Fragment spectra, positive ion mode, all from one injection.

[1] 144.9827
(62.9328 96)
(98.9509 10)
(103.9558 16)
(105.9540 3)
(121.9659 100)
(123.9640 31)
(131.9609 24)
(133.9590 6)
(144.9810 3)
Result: Reads as inorganic or metal-containing ion. Confidence 0.80. Retention 894 s.

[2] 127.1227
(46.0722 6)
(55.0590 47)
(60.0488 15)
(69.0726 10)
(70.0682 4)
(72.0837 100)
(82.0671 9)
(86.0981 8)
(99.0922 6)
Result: Ion formula probably C7H15N2+. This scan alone may not settle the call. Much of the strong signal is not assigned to this ion. Retention 820 s.

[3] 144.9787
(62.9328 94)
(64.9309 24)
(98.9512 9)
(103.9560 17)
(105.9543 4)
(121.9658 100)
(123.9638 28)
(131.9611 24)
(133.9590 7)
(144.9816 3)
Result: Reads as inorganic or metal-containing ion. Confidence 0.80. Retention 770 s.

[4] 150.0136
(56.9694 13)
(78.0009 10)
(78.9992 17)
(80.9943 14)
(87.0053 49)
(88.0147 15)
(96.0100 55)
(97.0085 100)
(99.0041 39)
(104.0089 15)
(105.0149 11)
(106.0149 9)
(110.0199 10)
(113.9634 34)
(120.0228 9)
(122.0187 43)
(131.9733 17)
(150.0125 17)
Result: Neutral losses: CO to 122.0187, CH2O2 to 104.0089. No formula scored well. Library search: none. Retention 311 s.

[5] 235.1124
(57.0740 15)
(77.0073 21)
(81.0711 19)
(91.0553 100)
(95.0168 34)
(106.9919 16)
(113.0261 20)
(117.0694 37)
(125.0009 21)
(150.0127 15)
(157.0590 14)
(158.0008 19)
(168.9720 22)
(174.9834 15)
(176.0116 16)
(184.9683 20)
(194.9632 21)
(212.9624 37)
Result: Ion formula probably C14H19OS+. Much of the strong signal is not assigned to this ion. Retention 413 s.

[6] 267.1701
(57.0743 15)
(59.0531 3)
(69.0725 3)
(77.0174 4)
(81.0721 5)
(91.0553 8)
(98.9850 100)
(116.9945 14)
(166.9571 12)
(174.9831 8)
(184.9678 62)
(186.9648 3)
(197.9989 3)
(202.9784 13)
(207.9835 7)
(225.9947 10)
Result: Ion C12H28O4P+, likely [M+H]+ of C12H27O4P; structure open. Much of the strong signal is not assigned to this ion. Retention 510 s.

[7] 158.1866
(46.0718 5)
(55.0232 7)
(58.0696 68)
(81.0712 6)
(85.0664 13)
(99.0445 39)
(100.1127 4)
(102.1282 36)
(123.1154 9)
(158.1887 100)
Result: No formula scored well. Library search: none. Retention 729 s.

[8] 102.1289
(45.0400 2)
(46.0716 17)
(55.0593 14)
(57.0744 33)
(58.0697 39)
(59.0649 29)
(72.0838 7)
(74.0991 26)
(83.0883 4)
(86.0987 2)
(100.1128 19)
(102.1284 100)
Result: Ion formula probably C6H16N+. Much of the strong signal is not assigned to this ion. Retention 890 s.

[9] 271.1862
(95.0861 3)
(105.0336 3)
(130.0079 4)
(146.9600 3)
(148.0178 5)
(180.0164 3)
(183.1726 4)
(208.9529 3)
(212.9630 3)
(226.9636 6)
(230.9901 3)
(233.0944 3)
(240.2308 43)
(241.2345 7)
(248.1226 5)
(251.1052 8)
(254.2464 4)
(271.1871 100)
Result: Fragments with one fitting formula: 95.0861 C7H11+. No formula scored well. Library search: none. Retention 428 s.

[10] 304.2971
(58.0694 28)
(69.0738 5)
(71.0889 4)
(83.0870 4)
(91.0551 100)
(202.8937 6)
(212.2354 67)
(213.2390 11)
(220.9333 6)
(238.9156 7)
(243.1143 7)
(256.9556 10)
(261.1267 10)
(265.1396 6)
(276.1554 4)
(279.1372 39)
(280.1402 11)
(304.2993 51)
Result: Composition C21H38N+; not identified further. Retention 497 s.

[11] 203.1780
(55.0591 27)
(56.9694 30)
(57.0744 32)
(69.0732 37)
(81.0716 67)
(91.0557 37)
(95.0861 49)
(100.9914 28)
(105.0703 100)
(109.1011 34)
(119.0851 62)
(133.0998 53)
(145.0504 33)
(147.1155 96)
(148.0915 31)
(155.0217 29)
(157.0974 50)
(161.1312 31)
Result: Composition C15H23+; not identified further. This scan alone may not settle the call. Much of the strong signal is not assigned to this ion. Retention 513 s.

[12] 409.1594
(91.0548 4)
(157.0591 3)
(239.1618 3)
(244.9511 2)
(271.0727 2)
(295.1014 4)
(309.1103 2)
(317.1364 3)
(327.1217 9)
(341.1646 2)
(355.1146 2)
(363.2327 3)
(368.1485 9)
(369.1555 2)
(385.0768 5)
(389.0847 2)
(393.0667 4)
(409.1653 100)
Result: Fragments with one fitting formula: 91.0548 C7H7+. Possible markers: 91.0548 (benzyl or tropylium). No formula scored well. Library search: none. Retention 468 s.

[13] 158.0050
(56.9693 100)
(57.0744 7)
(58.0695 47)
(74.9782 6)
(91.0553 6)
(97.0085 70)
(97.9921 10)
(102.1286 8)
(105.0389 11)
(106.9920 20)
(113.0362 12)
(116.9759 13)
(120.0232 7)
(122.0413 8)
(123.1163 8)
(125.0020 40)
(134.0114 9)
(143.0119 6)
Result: No formula scored well. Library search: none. Retention 339 s.

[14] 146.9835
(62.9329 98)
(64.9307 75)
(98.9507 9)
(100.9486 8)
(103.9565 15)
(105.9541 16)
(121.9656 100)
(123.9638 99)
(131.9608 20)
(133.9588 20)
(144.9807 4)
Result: Reads as inorganic or metal-containing ion. Confidence 0.80. Retention 768 s.

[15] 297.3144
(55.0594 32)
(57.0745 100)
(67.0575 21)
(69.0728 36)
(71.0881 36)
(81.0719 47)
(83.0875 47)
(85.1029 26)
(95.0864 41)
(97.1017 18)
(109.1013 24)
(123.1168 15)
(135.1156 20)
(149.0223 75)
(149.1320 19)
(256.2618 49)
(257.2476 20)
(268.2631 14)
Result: Composition C20H41O+; not identified further. Much of the strong signal is not assigned to this ion. Retention 601 s.

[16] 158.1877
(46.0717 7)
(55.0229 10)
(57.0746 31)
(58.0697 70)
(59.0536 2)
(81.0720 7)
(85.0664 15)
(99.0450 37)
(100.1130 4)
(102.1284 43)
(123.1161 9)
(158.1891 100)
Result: Composition C10H24N+; not identified further. Much of the strong signal is not assigned to this ion. Retention 867 s.

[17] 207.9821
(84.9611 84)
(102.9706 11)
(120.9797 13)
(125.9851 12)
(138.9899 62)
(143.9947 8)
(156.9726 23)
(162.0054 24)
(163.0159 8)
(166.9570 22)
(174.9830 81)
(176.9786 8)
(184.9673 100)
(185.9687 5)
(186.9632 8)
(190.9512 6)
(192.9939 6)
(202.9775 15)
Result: Reads as inorganic or metal-containing ion. Confidence 0.80. Retention 191 s.

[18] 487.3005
(45.0403 3)
(81.0715 5)
(89.0606 6)
(95.0868 3)
(109.1019 5) (C8H13+)
(133.0846 3)
(135.1159 7) (C10H15+)
(147.1154 5)
(427.2856 100)
(428.2894 25)
(429.2927 6)
(469.2954 8) (C27H42NaO5+ loss of H2O)
Result: Ion C27H44NaO6+, likely [M+Na]+ of C27H44O6; structure open. This scan alone may not settle the call. Confidence 0.78. Retention 566 s.

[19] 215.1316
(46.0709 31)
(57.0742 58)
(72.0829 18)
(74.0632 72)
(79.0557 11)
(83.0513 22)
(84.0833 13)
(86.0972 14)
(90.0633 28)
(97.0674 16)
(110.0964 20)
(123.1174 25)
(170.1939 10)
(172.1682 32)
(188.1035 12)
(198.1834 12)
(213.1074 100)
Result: Fragments with one fitting formula: 123.1174 C9H15+, 110.0964 C7H12N+, 86.0972 C5H12N+. No formula scored well. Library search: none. Retention 804 s.

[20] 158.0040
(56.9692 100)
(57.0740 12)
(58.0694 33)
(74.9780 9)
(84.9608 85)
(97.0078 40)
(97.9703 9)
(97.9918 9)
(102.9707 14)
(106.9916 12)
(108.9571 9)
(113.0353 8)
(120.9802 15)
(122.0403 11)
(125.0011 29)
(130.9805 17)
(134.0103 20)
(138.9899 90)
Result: Reads as calcium adduct ion (CaC8H6O+). Confidence 0.54. Retention 236 s.

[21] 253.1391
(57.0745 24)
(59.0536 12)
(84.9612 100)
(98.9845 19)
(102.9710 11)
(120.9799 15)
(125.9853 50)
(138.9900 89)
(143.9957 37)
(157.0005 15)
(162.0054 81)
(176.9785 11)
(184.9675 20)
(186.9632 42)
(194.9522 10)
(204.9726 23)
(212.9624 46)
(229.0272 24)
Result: No formula scored well. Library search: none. Retention 489 s.

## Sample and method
Species: Taonia atomaria
Acquired on: LCMS-qTOF
Preparation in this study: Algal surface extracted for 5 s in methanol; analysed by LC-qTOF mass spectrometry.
Extract: methanol, 5 s surface dip
Material: algal surface extract
Project: Taonia atomaria EMPREINTES project
Keywords: Seaweed Surface Metabolomics
Repository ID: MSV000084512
